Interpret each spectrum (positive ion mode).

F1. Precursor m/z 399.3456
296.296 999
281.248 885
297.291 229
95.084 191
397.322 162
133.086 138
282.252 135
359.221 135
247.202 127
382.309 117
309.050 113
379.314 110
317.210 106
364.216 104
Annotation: Ion formula probably C24H47O4+. Observed at 349 s.

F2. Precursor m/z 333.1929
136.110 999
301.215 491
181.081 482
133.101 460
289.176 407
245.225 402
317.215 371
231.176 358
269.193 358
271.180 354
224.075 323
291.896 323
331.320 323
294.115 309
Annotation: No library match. No confident formula. Observed at 350 s.

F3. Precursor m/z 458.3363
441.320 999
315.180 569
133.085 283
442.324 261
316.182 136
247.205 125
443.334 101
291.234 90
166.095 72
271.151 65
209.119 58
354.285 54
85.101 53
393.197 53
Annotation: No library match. No confident formula. Low-mass fragments fit 85.101 C6H13+. Observed at 393 s.

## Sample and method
Organism: Homo sapiens
MS platform: maXis
Preparation in this study: Skin swab extracts analysed by LC-MS/MS on a maXis qTOF instrument.
Study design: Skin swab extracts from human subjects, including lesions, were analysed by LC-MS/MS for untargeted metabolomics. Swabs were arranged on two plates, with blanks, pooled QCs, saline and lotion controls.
Material: skin swab extract
Dataset: skin swabs
Accession: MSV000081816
